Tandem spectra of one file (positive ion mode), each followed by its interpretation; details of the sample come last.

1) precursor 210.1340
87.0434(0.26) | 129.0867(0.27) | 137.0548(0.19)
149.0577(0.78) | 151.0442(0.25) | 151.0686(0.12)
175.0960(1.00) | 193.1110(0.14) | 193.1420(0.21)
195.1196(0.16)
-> Ion formula probably C8H20NO5+. Much of the strong signal is not assigned to this ion. tR 1.4 min.

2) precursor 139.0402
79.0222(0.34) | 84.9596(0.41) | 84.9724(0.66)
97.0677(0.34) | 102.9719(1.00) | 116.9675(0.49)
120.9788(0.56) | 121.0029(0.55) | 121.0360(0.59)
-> Ion formula probably C7H7O3+. This scan alone may not settle the call. Much of the strong signal is not assigned to this ion. tR 1.5 min.

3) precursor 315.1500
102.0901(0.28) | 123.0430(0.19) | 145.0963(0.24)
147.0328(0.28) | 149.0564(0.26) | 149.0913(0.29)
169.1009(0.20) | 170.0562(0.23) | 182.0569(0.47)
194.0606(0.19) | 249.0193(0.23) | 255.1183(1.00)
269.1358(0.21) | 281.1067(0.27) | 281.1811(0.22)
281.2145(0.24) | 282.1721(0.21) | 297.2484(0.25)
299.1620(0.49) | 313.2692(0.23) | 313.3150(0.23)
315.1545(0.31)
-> Fragments with one fitting formula: 149.0913 C5H13N2O3+, 145.0963 C6H13N2O2+. No confident formula. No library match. tR 2.3 min.

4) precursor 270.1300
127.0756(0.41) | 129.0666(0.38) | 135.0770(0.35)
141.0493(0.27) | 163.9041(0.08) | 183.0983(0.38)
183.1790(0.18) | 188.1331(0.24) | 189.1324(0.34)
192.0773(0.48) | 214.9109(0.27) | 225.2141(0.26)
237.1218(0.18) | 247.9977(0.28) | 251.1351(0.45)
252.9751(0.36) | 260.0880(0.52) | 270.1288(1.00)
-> Ion formula probably C11H21NNaO5+. Another ion of the same compound would help confirm this. tR 2.5 min.

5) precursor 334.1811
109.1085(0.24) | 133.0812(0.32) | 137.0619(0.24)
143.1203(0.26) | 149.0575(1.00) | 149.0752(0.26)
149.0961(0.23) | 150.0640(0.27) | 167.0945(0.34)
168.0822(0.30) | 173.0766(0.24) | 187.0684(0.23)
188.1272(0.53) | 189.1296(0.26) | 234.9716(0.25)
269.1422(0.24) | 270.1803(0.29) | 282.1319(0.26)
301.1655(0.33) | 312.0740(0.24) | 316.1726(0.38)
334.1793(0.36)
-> Ion formula probably C14H28N3O4S+. The call may need more than this one scan. Estimated probability 0.66. tR 2.9 min.
Peaks:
m/z 334.1793 C14H28N3O4S+ (precursor)
m/z 270.1803 C13H24N3O3+
m/z 188.1272 C9H18NO3+
m/z 149.0961 C10H13O+
m/z 149.0752 C5H13N2OS+
m/z 137.0619 C5H13O2S+

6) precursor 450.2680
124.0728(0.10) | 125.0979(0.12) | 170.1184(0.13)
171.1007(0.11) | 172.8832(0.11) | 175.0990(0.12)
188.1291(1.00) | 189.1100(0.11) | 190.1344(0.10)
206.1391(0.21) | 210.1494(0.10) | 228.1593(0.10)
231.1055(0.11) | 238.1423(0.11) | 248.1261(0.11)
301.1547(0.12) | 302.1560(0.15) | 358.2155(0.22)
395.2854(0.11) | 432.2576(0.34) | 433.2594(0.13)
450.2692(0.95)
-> Precursor loses H2O to 432.2576. Fragments with one fitting formula: 170.1184 C9H16NO2+. No confident formula. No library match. tR 3.6 min.

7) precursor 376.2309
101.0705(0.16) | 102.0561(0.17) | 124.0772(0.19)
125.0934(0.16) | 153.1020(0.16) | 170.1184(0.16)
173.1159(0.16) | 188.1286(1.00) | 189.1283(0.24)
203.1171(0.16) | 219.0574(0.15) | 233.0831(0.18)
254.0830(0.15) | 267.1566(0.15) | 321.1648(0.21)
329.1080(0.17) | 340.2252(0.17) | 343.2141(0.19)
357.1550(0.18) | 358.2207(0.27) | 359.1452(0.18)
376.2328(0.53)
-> Precursor loses H2O to 358.2207. Fragments with one fitting formula: 170.1184 C9H16NO2+, 102.0561 C4H8NO2+, 101.0705 C4H9N2O+. No confident formula. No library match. tR 3.7 min.

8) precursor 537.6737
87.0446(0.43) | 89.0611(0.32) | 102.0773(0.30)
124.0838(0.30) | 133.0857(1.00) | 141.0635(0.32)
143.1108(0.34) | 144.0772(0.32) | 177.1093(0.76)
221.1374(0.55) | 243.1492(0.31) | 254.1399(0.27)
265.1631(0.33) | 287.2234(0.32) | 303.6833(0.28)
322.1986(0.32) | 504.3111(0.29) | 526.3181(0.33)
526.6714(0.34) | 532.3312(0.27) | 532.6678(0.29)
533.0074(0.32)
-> Fragments with one fitting formula: 89.0611 C4H9O2+, 87.0446 C4H7O2+. Often a marker: 89.0611 (polyethylene glycol unit); isomers are possible. No confident formula. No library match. tR 3.9 min.

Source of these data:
Source: Homo sapiens
Instrument: maXis
Study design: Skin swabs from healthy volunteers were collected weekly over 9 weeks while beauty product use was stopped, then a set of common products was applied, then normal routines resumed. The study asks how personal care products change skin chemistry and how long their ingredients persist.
Method: C18 positive ESI, maXis Q-TOF
Material: skin swab, Face
Time: week 5.5
Clinical group: healthy
Treatment: common beauty products applied
Data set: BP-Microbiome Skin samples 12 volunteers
